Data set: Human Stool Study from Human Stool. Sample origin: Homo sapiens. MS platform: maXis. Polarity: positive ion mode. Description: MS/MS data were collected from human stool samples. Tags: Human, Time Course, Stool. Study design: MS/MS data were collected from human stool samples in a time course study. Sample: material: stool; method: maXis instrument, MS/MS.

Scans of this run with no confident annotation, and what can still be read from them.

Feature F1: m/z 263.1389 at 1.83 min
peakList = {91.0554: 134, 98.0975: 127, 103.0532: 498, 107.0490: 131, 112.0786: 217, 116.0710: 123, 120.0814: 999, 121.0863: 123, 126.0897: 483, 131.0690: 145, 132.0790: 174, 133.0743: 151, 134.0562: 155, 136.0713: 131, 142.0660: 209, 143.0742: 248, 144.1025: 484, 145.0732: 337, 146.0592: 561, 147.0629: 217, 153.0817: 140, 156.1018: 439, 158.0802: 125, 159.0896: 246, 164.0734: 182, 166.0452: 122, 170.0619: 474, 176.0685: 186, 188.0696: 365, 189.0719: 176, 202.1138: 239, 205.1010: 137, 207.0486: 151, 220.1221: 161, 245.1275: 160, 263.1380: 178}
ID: Tentative composition C14H19N2O3+. Estimated probability 0.77.
Assigned peaks: m/z 91.0554 C7H7+; m/z 98.0975 C6H12N+; m/z 103.0532 C8H7+; m/z 107.0490 C7H7O+; m/z 116.0710 C5H10NO2+; m/z 120.0814 C8H10N+; m/z 131.0690 C6H11O3+; m/z 142.0660 C10H8N+; m/z 144.1025 C7H14NO2+; m/z 146.0592 C9H8NO+; m/z 156.1018 C8H14NO2+; m/z 158.0802 C7H12NO3+; m/z 170.0619 C11H8NO+; m/z 188.0696 C11H10NO2+; m/z 245.1275 C14H17N2O2+; m/z 263.1380 precursor

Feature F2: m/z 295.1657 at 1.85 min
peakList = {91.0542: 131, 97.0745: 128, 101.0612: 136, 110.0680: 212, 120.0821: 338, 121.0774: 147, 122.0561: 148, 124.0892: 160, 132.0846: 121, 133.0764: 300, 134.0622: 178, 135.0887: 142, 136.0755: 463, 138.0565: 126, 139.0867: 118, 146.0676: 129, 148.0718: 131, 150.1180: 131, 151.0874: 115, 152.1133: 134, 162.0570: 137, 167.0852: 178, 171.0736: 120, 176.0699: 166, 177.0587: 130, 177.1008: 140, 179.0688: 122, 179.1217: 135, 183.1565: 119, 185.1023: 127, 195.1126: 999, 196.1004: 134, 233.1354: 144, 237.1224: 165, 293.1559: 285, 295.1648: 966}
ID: Tentative composition C15H23N2O4+. This scan alone may not settle the call. Estimated probability 0.65.
Ranked candidates for C15H22N2O4 [M+H]+: 2-(6-aminohexanoylamino)-3-(4-hydroxyphenyl)propanoic acid, NCCCCCC(=O)NC(Cc1ccc(O)cc1)C(=O)O, p=0.16; H-Tyr-Ile-OH, CCC(C)C(NC(=O)C(N)Cc1ccc(O)cc1)C(=O)O, p=0.04; H-Tyr-Leu-OH, CC(C)CC(NC(=O)C(N)Cc1ccc(O)cc1)C(=O)O, p=0.03; none of these, p=0.77
Assigned peaks: m/z 91.0542 C7H7+; m/z 97.0745 C5H9N2+; m/z 101.0612 C5H9O2+; m/z 120.0821 C8H10N+; m/z 121.0774 C7H9N2+; m/z 133.0764 C8H9N2+; m/z 134.0622 C8H8NO+; m/z 136.0755 C8H10NO+; m/z 138.0565 C7H8NO2+; m/z 139.0867 C7H11N2O+; m/z 151.0874 C8H11N2O+; m/z 162.0570 C9H8NO2+; m/z 167.0852 C13H11+; m/z 176.0699 C10H10NO2+; m/z 179.0688 C10H11O3+; m/z 195.1126 C10H15N2O2+; m/z 237.1224 C12H17N2O3+; m/z 295.1648 precursor

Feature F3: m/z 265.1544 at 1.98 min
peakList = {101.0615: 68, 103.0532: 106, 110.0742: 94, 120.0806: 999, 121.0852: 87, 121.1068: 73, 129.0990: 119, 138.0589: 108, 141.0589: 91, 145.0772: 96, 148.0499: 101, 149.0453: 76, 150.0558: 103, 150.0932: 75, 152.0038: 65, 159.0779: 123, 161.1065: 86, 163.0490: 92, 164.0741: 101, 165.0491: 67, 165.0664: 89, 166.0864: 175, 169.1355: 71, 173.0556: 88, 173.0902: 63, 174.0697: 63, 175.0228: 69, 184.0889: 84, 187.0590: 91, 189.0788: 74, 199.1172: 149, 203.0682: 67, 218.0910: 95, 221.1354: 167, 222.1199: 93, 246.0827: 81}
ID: Tentative composition C14H21N2O3+. This scan alone may not settle the call. Estimated probability 0.72.
Ranked candidates for C14H20N2O3 [M+H]+: Phenylalanylvaline, CC(C)C(NC(=O)C(N)Cc1ccccc1)C(=O)O, p=0.10; none of these, p=0.90
Assigned peaks: m/z 101.0615 C5H9O2+; m/z 103.0532 C8H7+; m/z 120.0806 C8H10N+; m/z 145.0772 C9H9N2+; m/z 150.0558 C8H8NO2+; m/z 150.0932 C9H12NO+; m/z 159.0779 C6H11N2O3+; m/z 161.1065 C10H13N2+; m/z 163.0490 C8H7N2O2+; m/z 165.0664 C8H9N2O2+; m/z 166.0864 C9H12NO2+; m/z 169.1355 C9H17N2O+

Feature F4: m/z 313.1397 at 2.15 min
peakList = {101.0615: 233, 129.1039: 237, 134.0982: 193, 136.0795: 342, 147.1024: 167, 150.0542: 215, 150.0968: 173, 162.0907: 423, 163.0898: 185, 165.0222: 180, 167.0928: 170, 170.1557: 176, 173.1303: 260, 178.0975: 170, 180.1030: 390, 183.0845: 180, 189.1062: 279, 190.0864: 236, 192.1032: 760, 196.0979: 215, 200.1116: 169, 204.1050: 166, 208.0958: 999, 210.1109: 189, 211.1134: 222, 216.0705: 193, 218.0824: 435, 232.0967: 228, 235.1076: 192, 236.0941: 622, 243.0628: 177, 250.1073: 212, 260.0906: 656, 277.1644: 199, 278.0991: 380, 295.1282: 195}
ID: Tentative composition C14H21N2O6+. Estimated probability 0.55.
Assigned peaks: m/z 101.0615 C5H9O2+; m/z 129.1039 C6H13N2O+; m/z 134.0982 C9H12N+; m/z 147.1024 C7H15O3+; m/z 150.0542 C8H8NO2+; m/z 162.0907 C10H12NO+; m/z 167.0928 C6H15O5+; m/z 173.1303 C8H17N2O2+; m/z 180.1030 C10H14NO2+; m/z 190.0864 C11H12NO2+; m/z 192.1032 C11H14NO2+; m/z 196.0979 C10H14NO3+; m/z 208.0958 C11H14NO3+; m/z 218.0824 C12H12NO3+; m/z 232.0967 C13H14NO3+; m/z 235.1076 C12H15N2O3+; m/z 236.0941 C12H14NO4+; m/z 243.0628 C9H11N2O6+; m/z 250.1073 C13H16NO4+; m/z 260.0906 C14H14NO4+; m/z 295.1282 C14H19N2O5+

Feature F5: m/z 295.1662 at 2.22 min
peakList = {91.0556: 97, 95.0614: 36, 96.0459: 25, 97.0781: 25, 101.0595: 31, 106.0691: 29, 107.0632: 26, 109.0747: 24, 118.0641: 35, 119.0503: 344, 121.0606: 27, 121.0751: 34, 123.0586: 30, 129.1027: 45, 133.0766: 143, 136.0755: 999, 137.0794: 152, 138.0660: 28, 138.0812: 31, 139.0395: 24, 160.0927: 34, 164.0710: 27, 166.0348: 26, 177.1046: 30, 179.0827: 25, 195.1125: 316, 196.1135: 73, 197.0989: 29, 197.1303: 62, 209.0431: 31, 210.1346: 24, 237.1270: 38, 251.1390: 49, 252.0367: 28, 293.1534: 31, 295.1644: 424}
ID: Likely H-Tyr-Leu-OH, CC(C)CC(NC(=O)C(N)Cc1ccc(O)cc1)C(=O)O or a close isomer (C15H22N2O4, [M+H]+). Class: Carboxylic acids and derivatives. Estimated probability 0.80.
Ranked candidates for C15H22N2O4 [M+H]+: H-Tyr-Ile-OH, CCC(C)C(NC(=O)C(N)Cc1ccc(O)cc1)C(=O)O, p=0.15; H-Tyr-Leu-OH, CC(C)CC(NC(=O)C(N)Cc1ccc(O)cc1)C(=O)O, p=0.09; none of these, p=0.76
Assigned peaks: m/z 91.0556 C7H7+; m/z 119.0503 C8H7O+; m/z 129.1027 C6H13N2O+; m/z 133.0766 C8H9N2+; m/z 136.0755 C8H10NO+; m/z 195.1125 C10H15N2O2+; m/z 197.1303 C10H17N2O2+; m/z 251.1390 C13H19N2O3+; m/z 295.1644 precursor

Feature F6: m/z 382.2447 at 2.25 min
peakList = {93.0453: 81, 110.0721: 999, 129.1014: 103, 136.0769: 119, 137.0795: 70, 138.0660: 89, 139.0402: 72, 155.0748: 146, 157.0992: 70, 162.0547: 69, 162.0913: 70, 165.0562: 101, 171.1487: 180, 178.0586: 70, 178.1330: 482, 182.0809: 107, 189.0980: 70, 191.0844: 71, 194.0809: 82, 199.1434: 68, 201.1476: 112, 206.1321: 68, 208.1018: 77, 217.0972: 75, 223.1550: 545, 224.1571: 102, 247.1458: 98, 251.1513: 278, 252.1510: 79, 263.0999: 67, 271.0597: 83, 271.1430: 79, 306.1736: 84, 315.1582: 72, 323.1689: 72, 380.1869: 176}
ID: Tentative composition C18H32N5O4+. Estimated probability 0.80.
Ranked candidates for C18H31N5O4 [M+H]+: CC(C)CC(NC(=O)C(CC(C)C)NC(=O)C(N)Cc1cnc[nH]1)C(=O)O, p=0.14; CCC(C)C(NC(=O)C(NC(=O)C(N)Cc1cnc[nH]1)C(C)CC)C(=O)O, p=0.14; CC(C)CC(N)C(=O)NC(Cc1cnc[nH]1)C(=O)NC(CC(C)C)C(=O)O, p=0.13; CCC(C)C(NC(=O)C(N)Cc1cnc[nH]1)C(=O)NC(CC(C)C)C(=O)O, p=0.11; CCC(C)C(NC(=O)C(Cc1cnc[nH]1)NC(=O)C(N)CC(C)C)C(=O)O, p=0.08; none of these, p=0.40
Assigned peaks: m/z 93.0453 C5H5N2+; m/z 110.0721 C5H8N3+; m/z 136.0769 C8H10NO+; m/z 138.0660 C6H8N3O+; m/z 139.0402 C7H7O3+; m/z 157.0992 C7H13N2O2+; m/z 162.0547 C9H8NO2+; m/z 162.0913 C10H12NO+; m/z 165.0562 C9H9O3+; m/z 171.1487 C9H19N2O+; m/z 178.1330 C10H16N3+; m/z 182.0809 C9H12NO3+; m/z 189.0980 C6H13N4O3+; m/z 191.0844 C15H11+; m/z 194.0809 C10H12NO3+; m/z 199.1434 C10H19N2O2+; m/z 223.1550 C11H19N4O+; m/z 247.1458 C14H19N2O2+; m/z 251.1513 C12H19N4O2+; m/z 252.1510 C16H18N3+; m/z 323.1689 C15H23N4O4+

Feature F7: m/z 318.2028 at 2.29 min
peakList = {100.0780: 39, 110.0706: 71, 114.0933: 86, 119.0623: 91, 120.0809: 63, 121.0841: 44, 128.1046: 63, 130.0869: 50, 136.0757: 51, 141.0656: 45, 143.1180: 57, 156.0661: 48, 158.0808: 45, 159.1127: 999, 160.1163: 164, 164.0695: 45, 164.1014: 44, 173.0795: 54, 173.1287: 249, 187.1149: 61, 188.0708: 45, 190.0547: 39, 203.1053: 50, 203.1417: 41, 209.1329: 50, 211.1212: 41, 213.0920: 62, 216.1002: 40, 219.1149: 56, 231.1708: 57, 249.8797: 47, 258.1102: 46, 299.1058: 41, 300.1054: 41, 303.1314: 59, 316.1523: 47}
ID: Tentative composition C14H28N3O5+. Estimated probability 0.78.
Assigned peaks: m/z 110.0706 C5H8N3+; m/z 114.0933 C6H12NO+; m/z 119.0623 C7H7N2+; m/z 120.0809 C8H10N+; m/z 130.0869 C6H12NO2+; m/z 136.0757 C8H10NO+; m/z 141.0656 C6H9N2O2+; m/z 143.1180 C7H15N2O+; m/z 156.0661 C7H10NO3+; m/z 158.0808 C7H12NO3+; m/z 159.1127 C7H15N2O2+; m/z 164.0695 C9H10NO2+; m/z 173.1287 C8H17N2O2+; m/z 219.1149 C12H15N2O2+; m/z 231.1708 C11H23N2O3+

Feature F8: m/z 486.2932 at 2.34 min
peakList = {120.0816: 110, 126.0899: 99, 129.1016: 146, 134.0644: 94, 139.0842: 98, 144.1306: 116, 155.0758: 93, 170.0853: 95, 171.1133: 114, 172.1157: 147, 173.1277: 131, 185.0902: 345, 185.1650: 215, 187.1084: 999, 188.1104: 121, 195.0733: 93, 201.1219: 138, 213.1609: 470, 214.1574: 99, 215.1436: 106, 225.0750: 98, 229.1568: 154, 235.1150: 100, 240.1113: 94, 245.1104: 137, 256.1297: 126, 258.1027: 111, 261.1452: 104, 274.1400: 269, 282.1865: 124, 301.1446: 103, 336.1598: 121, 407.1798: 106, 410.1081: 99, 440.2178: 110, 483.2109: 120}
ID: Ion C22H40N5O7+, likely [M+H]+ of C22H39N5O7; structure open. Class: Polypeptides. This scan alone may not settle the call. Estimated probability 0.86.
Ranked candidates for C22H39N5O7 [M+H]+: CC(C)CC(NC(=O)C(N)C(C)C)C(=O)NC(CO)C(=O)N1CCCC1C(=O)NC(C)C(=O)O, p=0.28; CCC(C)C(NC(=O)C(N)C(C)C)C(=O)NC(CO)C(=O)N1CCCC1C(=O)NC(C)C(=O)O (in silico), p=0.04; none of these, p=0.68
Assigned peaks: m/z 120.0816 C8H10N+; m/z 129.1016 C6H13N2O+; m/z 171.1133 C8H15N2O2+; m/z 185.1650 C10H21N2O+; m/z 187.1084 C8H15N2O3+; m/z 195.0733 C4H11N4O5+; m/z 213.1609 C11H21N2O2+; m/z 215.1436 C15H19O+; m/z 235.1150 C17H15O+; m/z 256.1297 C11H18N3O4+; m/z 261.1452 C11H21N2O5+; m/z 274.1400 C11H20N3O5+; m/z 282.1865 C19H24NO+

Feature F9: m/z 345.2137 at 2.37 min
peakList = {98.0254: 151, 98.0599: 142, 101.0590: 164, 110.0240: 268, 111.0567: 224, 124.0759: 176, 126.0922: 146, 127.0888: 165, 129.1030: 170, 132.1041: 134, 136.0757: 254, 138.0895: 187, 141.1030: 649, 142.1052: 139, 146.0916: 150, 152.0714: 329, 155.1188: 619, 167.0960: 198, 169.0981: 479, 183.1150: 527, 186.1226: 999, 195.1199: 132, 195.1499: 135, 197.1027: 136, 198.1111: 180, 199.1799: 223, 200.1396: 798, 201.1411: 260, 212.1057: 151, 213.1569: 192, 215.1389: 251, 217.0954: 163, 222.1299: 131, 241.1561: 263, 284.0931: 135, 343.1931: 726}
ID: Ion C15H29N4O5+, likely [M+H]+ of C15H28N4O5; structure open. This scan alone may not settle the call. Estimated probability 0.84.
Ranked candidates for C15H28N4O5 [M+H]+: Asn-Val-Leu, CC(C)CC(NC(=O)C(NC(=O)C(N)CC(N)=O)C(C)C)C(=O)O, p=0.15; Asn-Val-Ile, CCC(C)C(NC(=O)C(NC(=O)C(N)CC(N)=O)C(C)C)C(=O)O, p=0.04; none of these, p=0.81
Assigned peaks: m/z 98.0254 C4H4NO2+; m/z 98.0599 C5H8NO+; m/z 101.0590 C5H9O2+; m/z 110.0240 C5H4NO2+; m/z 111.0567 C5H7N2O+; m/z 124.0759 C7H10NO+; m/z 126.0922 C7H12NO+; m/z 127.0888 C6H11N2O+; m/z 129.1030 C6H13N2O+; m/z 132.1041 C6H14NO2+; m/z 136.0757 C8H10NO+; m/z 141.1030 C7H13N2O+; m/z 146.0916 C5H12N3O2+; m/z 152.0714 C8H10NO2+; m/z 155.1188 C8H15N2O+; m/z 169.0981 C8H13N2O2+; m/z 183.1150 C9H15N2O2+; m/z 186.1226 C8H16N3O2+; m/z 195.1499 C11H19N2O+; m/z 197.1027 C8H13N4O2+; m/z 199.1799 C11H23N2O+; m/z 200.1396 C9H18N3O2+; m/z 215.1389 C10H19N2O3+; m/z 241.1561 C12H21N2O3+

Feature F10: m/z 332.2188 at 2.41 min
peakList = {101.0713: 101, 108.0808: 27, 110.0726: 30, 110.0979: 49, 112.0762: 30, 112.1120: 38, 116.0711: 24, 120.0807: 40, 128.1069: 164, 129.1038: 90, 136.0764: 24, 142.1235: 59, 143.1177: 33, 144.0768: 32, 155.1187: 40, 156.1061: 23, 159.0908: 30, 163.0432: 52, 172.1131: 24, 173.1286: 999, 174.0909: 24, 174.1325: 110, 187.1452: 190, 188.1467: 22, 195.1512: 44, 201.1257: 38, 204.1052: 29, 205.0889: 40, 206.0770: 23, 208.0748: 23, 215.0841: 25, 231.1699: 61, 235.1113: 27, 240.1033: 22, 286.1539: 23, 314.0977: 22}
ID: Ion C15H30N3O5+, likely [M+H]+ of C15H29N3O5; structure open. This scan alone may not settle the call. Estimated probability 0.82.
Assigned peaks: m/z 101.0713 C4H9N2O+; m/z 110.0979 C7H12N+; m/z 128.1069 C7H14NO+; m/z 129.1038 C6H13N2O+; m/z 142.1235 C8H16NO+; m/z 173.1286 C8H17N2O2+; m/z 187.1452 C9H19N2O2+; m/z 195.1512 C11H19N2O+; m/z 231.1699 C11H23N2O3+

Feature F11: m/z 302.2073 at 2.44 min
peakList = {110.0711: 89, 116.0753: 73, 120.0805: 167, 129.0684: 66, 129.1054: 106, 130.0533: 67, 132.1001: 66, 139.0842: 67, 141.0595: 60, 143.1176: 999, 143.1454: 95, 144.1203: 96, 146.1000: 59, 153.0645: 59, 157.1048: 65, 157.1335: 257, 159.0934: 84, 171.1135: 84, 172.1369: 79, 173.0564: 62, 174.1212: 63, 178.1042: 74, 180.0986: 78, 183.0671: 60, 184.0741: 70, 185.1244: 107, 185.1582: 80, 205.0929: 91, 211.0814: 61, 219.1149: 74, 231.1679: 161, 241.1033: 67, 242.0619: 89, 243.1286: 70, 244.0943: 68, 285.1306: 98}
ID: Tentative composition C14H28N3O4+. Estimated probability 0.89.
Ranked candidates for C14H27N3O4 [M+H]+: Val-Ala-Ile, CCC(C)C(NC(=O)C(C)NC(=O)C(N)C(C)C)C(=O)O, p=0.15; Gly-Ile-Ile, CCC(C)C(NC(=O)C(NC(=O)CN)C(C)CC)C(=O)O, p=0.09; Gly-Leu-Ile, CCC(C)C(NC(=O)C(CC(C)C)NC(=O)CN)C(=O)O, p=0.09; Ala-Val-Leu, CC(C)CC(NC(=O)C(NC(=O)C(C)N)C(C)C)C(=O)O, p=0.06; Gly-Ile-Leu, CCC(C)C(NC(=O)CN)C(=O)NC(CC(C)C)C(=O)O, p=0.05; none of these, p=0.56
Assigned peaks: m/z 110.0711 C5H8N3+; m/z 120.0805 C8H10N+; m/z 129.0684 C10H9+; m/z 143.1176 C7H15N2O+; m/z 153.0645 C7H9N2O2+; m/z 157.1335 C8H17N2O+; m/z 159.0934 C10H11N2+; m/z 171.1135 C8H15N2O2+; m/z 173.0564 C6H9N2O4+; m/z 180.0986 C5H14N3O4+

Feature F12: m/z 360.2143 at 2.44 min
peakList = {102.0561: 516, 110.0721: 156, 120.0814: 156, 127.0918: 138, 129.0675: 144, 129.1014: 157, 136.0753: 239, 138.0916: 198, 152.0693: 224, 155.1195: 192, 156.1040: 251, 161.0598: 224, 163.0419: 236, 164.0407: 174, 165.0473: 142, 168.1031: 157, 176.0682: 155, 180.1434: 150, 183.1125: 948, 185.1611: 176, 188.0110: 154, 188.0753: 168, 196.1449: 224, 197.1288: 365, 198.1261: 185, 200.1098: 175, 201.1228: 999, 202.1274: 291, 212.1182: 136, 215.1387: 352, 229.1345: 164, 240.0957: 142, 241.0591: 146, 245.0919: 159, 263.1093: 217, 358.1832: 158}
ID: Ion C16H30N3O6+, likely [M+H]+ of C16H29N3O6; structure open. This scan alone may not settle the call. Estimated probability 0.80.
Assigned peaks: m/z 102.0561 C4H8NO2+; m/z 110.0721 C5H8N3+; m/z 120.0814 C8H10N+; m/z 129.0675 C5H9N2O2+; m/z 129.1014 C6H13N2O+; m/z 136.0753 C8H10NO+; m/z 138.0916 C8H12NO+; m/z 152.0693 C8H10NO2+; m/z 155.1195 C8H15N2O+; m/z 156.1040 C8H14NO2+; m/z 161.0598 C10H9O2+; m/z 168.1031 C9H14NO2+; m/z 176.0682 C5H10N3O4+; m/z 183.1125 C9H15N2O2+; m/z 196.1449 C10H18N3O+; m/z 197.1288 C10H17N2O2+; m/z 200.1098 C13H14NO+; m/z 201.1228 C9H17N2O3+; m/z 212.1182 C13H14N3+; m/z 215.1387 C10H19N2O3+; m/z 229.1345 C14H17N2O+

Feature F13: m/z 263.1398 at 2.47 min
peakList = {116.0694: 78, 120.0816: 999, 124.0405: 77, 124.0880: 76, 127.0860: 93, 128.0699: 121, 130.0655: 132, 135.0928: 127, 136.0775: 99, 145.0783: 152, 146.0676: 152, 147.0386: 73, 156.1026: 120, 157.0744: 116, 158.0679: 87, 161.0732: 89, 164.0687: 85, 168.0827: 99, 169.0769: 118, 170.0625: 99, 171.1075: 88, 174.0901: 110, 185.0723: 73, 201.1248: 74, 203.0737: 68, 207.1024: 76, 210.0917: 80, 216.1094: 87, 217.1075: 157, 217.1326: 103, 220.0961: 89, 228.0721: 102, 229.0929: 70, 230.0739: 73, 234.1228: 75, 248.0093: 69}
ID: Tentative composition C14H19N2O3+. Estimated probability 0.52.
Assigned peaks: m/z 116.0694 C5H10NO2+; m/z 120.0816 C8H10N+; m/z 124.0405 C6H6NO2+; m/z 127.0860 C6H11N2O+; m/z 128.0699 C6H10NO2+; m/z 130.0655 C9H8N+; m/z 135.0928 C8H11N2+; m/z 136.0775 C8H10NO+; m/z 145.0783 C9H9N2+; m/z 156.1026 C8H14NO2+; m/z 161.0732 C9H9N2O+; m/z 168.0827 C12H10N+; m/z 169.0769 C11H9N2+; m/z 174.0901 C11H12NO+; m/z 185.0723 C11H9N2O+; m/z 207.1024 C12H15O3+; m/z 210.0917 C14H12NO+; m/z 217.1326 C13H17N2O+; m/z 220.0961 C12H14NO3+

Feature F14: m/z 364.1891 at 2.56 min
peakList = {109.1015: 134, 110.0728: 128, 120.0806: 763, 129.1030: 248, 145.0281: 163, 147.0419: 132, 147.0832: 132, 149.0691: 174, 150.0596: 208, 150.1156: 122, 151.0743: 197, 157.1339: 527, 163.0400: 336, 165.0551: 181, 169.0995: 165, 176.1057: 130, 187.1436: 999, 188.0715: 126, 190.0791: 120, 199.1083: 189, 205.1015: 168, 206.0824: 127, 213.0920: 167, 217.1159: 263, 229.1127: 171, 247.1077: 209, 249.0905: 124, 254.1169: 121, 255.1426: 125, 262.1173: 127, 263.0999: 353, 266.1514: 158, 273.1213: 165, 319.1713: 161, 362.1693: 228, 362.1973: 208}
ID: Ion C18H26N3O5+, likely [M+H]+ of C18H25N3O5; structure open. This scan alone may not settle the call. Estimated probability 0.85.
Ranked candidates for C18H25N3O5 [M+H]+: Phe-Pro-Thr, CC(O)C(NC(=O)C1CCCN1C(=O)C(N)Cc1ccccc1)C(=O)O, p=0.39; none of these, p=0.61
Assigned peaks: m/z 109.1015 C8H13+; m/z 120.0806 C8H10N+; m/z 129.1030 C6H13N2O+; m/z 145.0281 C9H5O2+; m/z 147.0419 C4H7N2O4+; m/z 157.1339 C8H17N2O+; m/z 163.0400 C9H7O3+; m/z 165.0551 C9H9O3+; m/z 169.0995 C8H13N2O2+; m/z 176.1057 C11H14NO+; m/z 187.1436 C9H19N2O2+; m/z 188.0715 C11H10NO2+; m/z 199.1083 C9H15N2O3+; m/z 205.1015 C16H13+; m/z 206.0824 C11H12NO3+; m/z 213.0920 C14H13O2+; m/z 247.1077 C13H15N2O3+; m/z 262.1173 C13H16N3O3+; m/z 266.1514 C13H20N3O3+; m/z 273.1213 C15H17N2O3+

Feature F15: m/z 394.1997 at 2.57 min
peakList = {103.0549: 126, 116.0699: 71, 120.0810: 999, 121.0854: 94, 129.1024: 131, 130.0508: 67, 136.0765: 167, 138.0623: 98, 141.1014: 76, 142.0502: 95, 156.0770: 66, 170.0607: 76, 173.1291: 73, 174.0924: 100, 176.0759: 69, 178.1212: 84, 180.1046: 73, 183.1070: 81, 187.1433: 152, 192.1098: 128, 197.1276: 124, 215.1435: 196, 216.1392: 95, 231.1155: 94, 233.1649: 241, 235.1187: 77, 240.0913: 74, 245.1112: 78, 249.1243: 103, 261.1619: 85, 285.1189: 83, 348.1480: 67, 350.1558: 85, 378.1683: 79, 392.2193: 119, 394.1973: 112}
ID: Tentative composition C19H28N3O6+. This scan alone may not settle the call. Estimated probability 0.65.
Assigned peaks: m/z 103.0549 C8H7+; m/z 116.0699 C5H10NO2+; m/z 120.0810 C8H10N+; m/z 129.1024 C6H13N2O+; m/z 130.0508 C5H8NO3+; m/z 136.0765 C8H10NO+; m/z 141.1014 C7H13N2O+; m/z 142.0502 C6H8NO3+; m/z 156.0770 C6H10N3O2+; m/z 170.0607 C11H8NO+; m/z 173.1291 C8H17N2O2+; m/z 174.0924 C11H12NO+; m/z 187.1433 C9H19N2O2+; m/z 197.1276 C10H17N2O2+; m/z 215.1435 C15H19O+; m/z 216.1392 C14H18NO+; m/z 233.1649 C14H21N2O+; m/z 235.1187 C10H19O6+; m/z 245.1112 C10H17N2O5+; m/z 249.1243 C13H17N2O3+; m/z 261.1619 C15H21N2O2+; m/z 348.1480 C18H22NO6+; m/z 378.1683 C18H24N3O6+; m/z 394.1973 precursor

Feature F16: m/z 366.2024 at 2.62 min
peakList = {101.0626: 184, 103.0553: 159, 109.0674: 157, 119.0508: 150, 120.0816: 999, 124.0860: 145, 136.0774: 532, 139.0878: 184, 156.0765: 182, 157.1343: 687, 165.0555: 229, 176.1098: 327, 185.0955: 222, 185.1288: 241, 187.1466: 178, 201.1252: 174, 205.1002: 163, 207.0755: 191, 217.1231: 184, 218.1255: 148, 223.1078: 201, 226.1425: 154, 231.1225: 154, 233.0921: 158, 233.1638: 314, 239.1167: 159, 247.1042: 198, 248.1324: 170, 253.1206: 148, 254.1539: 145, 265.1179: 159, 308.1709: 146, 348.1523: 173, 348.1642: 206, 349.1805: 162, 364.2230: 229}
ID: Tentative composition C18H28N3O5+. Estimated probability 0.54.
Ranked candidates for C18H27N3O5 [M+H]+: Leu-Ala-Tyr, CC(C)CC(N)C(=O)NC(C)C(=O)NC(Cc1ccc(O)cc1)C(=O)O, p=0.05; Tyr-Ala-Ile, CCC(C)C(NC(=O)C(C)NC(=O)C(N)Cc1ccc(O)cc1)C(=O)O, p=0.04; Ile-Ala-Tyr, CCC(C)C(N)C(=O)NC(C)C(=O)NC(Cc1ccc(O)cc1)C(=O)O, p=0.03; none of these, p=0.88
Assigned peaks: m/z 103.0553 C8H7+; m/z 119.0508 C8H7O+; m/z 120.0816 C8H10N+; m/z 124.0860 C6H10N3+; m/z 136.0774 C8H10NO+; m/z 139.0878 C7H11N2O+; m/z 156.0765 C6H10N3O2+; m/z 157.1343 C8H17N2O+; m/z 165.0555 C9H9O3+; m/z 185.0955 C13H13O+; m/z 185.1288 C9H17N2O2+; m/z 201.1252 C9H17N2O3+; m/z 205.1002 C16H13+; m/z 207.0755 C10H11N2O3+; m/z 217.1231 C14H17O2+; m/z 223.1078 C11H15N2O3+; m/z 231.1225 C11H19O5+; m/z 233.0921 C12H13N2O3+; m/z 233.1638 C14H21N2O+; m/z 239.1167 C15H15N2O+; m/z 254.1539 C17H20NO+; m/z 265.1179 C13H17N2O4+; m/z 349.1805 C18H25N2O5+
